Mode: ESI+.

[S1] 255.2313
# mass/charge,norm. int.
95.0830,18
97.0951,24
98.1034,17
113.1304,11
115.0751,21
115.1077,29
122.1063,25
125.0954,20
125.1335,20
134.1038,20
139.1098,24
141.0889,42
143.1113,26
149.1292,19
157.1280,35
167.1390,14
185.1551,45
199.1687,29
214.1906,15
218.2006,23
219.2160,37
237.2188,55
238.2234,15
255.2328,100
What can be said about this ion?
Ion formula C16H31O2+; adduct and structure open. This scan alone may not settle the call. Some main peaks are unassigned, so the spectrum may be mixed. Retention 6.0 min.

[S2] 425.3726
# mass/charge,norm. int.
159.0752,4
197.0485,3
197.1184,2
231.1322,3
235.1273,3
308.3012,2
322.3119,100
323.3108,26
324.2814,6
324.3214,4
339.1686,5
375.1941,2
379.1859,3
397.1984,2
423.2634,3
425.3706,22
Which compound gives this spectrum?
[M+H]+ of C25H48N2O3; a weak lead is CCCCCCCCC=CCCCCCCCC(=O)NCCC[N+](C)(C)CC(=O)[O-] or something close to it. Confidence 0.67. Retention 6.0 min.
Candidates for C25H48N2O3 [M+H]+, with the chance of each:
CCCCCCCCC=CCCCCCCCC(=O)NCCC[N+](C)(C)CC(=O)[O-] 0.67
none of these 0.33
Peak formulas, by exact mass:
m/z 425.3706 C25H49N2O3+ (precursor)
m/z 322.3119 C21H40NO+ (C4H9NO2 lost)

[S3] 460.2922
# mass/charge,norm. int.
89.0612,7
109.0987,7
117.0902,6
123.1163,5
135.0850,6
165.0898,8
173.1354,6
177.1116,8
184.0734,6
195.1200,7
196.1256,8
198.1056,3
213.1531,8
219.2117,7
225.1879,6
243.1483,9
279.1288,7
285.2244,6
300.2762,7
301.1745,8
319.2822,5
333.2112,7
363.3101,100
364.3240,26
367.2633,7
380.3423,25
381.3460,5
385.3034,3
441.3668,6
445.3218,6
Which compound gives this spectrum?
[M+NH4]+ of C20H42O8S; a weak lead is CCCCCCCCCCCCOCCOCCOCCOCCOS(=O)(=O)O or something close to it. Likely class: Organic sulfuric acids and derivatives. This scan alone may not settle the call. Confidence 0.59. Retention 6.0 min.
Candidates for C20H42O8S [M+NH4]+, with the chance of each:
CCCCCCCCCCCCOCCOCCOCCOCCOS(=O)(=O)O 0.59
none of these 0.41
Peak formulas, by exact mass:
m/z 363.3101 C20H43O5+ (H3NO3S lost)
m/z 333.2112 C17H33O4S+ (C3H13NO4 lost)
m/z 319.2822 C18H39O4+ (C2H7NO4S lost)
m/z 285.2244 C17H33OS+ (C3H13NO7 lost)
m/z 219.2117 C16H27+
m/z 195.1200 C12H19S+
m/z 177.1116 C8H17O4+
m/z 173.1354 C10H21S+
m/z 165.0898 C10H13O2+
m/z 123.1163 C9H15+
m/z 117.0902 C6H13O2+

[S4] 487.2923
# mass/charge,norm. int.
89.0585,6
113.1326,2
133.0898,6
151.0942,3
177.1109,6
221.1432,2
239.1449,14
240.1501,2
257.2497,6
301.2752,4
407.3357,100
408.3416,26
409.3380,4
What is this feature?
Likely C12-alkyl-5-ethoxy-sulfate, CCCCCCCCCCCCOCCOCCOCCOCCOCCOS(=O)(=O)O or a close isomer (C22H46O9S, [M+H]+). Likely class: Organic sulfuric acids and derivatives. Confidence 0.74. Retention 6.0 min.
Candidates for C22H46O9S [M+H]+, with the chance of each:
C12-alkyl-5-ethoxy-sulfate, CCCCCCCCCCCCOCCOCCOCCOCCOCCOS(=O)(=O)O 0.74
none of these 0.26
Peak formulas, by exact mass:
m/z 407.3357 C22H47O6+ (SO3 lost)
m/z 301.2752 C18H37O3+ (C4H10O6S lost)
m/z 239.1449 C14H23OS+
m/z 177.1109 C8H17O4+
m/z 89.0585 C4H9O2+

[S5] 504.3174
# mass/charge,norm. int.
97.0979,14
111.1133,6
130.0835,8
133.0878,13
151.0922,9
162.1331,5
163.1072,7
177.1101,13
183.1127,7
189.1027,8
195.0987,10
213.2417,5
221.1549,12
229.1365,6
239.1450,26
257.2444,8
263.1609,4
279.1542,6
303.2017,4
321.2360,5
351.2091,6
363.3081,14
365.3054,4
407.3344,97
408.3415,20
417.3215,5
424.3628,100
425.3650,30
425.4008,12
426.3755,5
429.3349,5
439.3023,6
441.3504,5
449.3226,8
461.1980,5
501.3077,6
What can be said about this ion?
Best ion formula, uncertain: C22H50NO9S+. Retention 6.1 min.

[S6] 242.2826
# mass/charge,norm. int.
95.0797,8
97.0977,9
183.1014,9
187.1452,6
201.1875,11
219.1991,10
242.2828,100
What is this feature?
Best ion formula, uncertain: C16H36N+. Retention 6.1 min.

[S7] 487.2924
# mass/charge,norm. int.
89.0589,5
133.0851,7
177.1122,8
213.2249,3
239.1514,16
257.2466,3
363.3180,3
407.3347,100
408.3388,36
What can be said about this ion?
Likely C12-alkyl-5-ethoxy-sulfate, CCCCCCCCCCCCOCCOCCOCCOCCOCCOS(=O)(=O)O or a close isomer (C22H46O9S, [M+H]+). Likely class: Organic sulfuric acids and derivatives. Confidence 0.75. Retention 6.1 min.
Candidates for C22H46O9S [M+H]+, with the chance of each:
C12-alkyl-5-ethoxy-sulfate, CCCCCCCCCCCCOCCOCCOCCOCCOCCOS(=O)(=O)O 0.75
none of these 0.25
Peak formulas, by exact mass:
m/z 407.3347 C22H47O6+ (SO3 lost)
m/z 177.1122 C8H17O4+
m/z 133.0851 C6H13O3+
m/z 89.0589 C4H9O2+

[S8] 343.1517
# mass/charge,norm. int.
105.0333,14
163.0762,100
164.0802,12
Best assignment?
Tentatively Di(propylene glycol) dibenzoate, CC(COCC(C)OC(=O)c1ccccc1)OC(=O)c1ccccc1 (C20H22O5, [M+H]+). Likely class: Benzene and substituted derivatives. Confidence 0.61. Retention 6.1 min.
Candidates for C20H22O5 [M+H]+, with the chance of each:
Di(propylene glycol) dibenzoate, CC(COCC(C)OC(=O)c1ccccc1)OC(=O)c1ccccc1 0.61
2-(2-benzoyloxypropoxy)propyl benzoate, CC(COC(=O)c1ccccc1)OCC(C)OC(=O)c1ccccc1 0.11
3-(3-benzoyloxypropoxy)propyl benzoate, O=C(OCCCOCCCOC(=O)c1ccccc1)c1ccccc1 0.10
2-(1-benzoyloxypropan-2-yloxy)propyl benzoate, CC(COC(=O)c1ccccc1)OC(C)COC(=O)c1ccccc1 0.09
none of these 0.09
Peak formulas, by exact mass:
m/z 163.0762 C10H11O2+ (C10H12O3 lost)
m/z 105.0333 C7H5O+

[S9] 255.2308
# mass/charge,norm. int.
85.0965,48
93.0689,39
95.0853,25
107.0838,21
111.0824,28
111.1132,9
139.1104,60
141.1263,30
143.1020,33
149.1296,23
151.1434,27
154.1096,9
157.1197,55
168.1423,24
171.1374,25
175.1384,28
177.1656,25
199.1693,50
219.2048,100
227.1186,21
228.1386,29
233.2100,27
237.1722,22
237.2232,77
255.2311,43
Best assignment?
Ion formula C16H31O2+; adduct and structure open. Some main peaks are unassigned, so the spectrum may be mixed. Retention 6.1 min.

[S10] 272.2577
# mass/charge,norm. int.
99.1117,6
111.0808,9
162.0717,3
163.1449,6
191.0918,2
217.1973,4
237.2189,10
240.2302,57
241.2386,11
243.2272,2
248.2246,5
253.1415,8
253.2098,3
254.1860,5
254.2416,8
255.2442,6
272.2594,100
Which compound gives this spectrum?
Ion C16H34NO2+, likely [M+H]+ of C16H33NO2; structure open. Confidence 0.89. Retention 6.1 min.
Peak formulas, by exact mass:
m/z 272.2594 C16H34NO2+ (precursor)
m/z 240.2302 C15H30NO+ (CH4O lost)
m/z 111.0808 C7H11O+ (C9H23NO lost)

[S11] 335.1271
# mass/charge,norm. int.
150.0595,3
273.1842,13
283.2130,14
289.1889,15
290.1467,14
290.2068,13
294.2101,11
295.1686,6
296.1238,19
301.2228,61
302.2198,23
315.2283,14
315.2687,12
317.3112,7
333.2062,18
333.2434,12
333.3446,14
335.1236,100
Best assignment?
Best ion formula, uncertain: C19H20NaO4+. Another ion of the same compound would help confirm this. Some main peaks are unassigned, so the spectrum may be mixed. Retention 6.3 min.

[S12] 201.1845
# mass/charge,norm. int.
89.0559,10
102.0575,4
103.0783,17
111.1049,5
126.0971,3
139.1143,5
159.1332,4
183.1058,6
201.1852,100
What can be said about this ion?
Ion C12H25O2+, likely [M+H]+ of C12H24O2; structure open. Retention 6.3 min.

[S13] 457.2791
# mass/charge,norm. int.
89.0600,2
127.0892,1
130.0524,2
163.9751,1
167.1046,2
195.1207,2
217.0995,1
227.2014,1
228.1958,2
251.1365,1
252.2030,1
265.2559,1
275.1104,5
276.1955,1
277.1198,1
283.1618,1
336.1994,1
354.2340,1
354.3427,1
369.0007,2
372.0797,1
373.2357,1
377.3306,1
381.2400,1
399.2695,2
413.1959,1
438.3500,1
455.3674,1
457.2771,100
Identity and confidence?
Best ion formula, uncertain: C22H42NaO8+. This scan alone may not settle the call. Retention 6.3 min.

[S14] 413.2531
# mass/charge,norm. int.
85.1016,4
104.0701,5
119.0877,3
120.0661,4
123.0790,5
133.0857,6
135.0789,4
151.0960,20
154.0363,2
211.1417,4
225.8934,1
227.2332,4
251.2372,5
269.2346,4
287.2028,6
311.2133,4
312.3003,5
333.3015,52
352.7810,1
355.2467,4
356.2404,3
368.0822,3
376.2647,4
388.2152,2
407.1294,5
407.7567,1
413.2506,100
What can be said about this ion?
Fragments with one fitting formula: 104.0701 C4H10NO2+, 85.1016 C6H13+. No confident formula. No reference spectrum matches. Retention 6.4 min.

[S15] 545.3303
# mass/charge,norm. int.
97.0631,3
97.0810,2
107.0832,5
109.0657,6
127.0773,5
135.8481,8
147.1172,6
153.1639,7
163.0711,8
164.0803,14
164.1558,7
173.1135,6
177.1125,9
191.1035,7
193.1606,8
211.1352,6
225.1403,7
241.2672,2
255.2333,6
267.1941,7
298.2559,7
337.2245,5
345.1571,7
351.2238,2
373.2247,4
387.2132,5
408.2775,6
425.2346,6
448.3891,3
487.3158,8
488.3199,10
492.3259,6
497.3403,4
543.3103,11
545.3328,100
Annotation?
Ion formula C26H50NaO10+; adduct and structure open. This scan alone may not settle the call. Retention 6.4 min.

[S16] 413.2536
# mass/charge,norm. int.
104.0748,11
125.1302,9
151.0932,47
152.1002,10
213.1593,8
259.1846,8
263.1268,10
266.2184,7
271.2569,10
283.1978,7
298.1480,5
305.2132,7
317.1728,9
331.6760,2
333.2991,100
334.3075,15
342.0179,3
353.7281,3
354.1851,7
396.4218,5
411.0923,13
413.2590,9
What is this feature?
Best ion formula, uncertain: C19H41O7S+. This scan alone may not settle the call. Retention 6.4 min.

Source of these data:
Organism: Homo sapiens
Instrument: maXis
Preparation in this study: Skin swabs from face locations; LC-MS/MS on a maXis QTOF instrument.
Time: day 14, 24 hours after use
Material: facial skin swab
Treatment: Colgate facial cleanser
Study: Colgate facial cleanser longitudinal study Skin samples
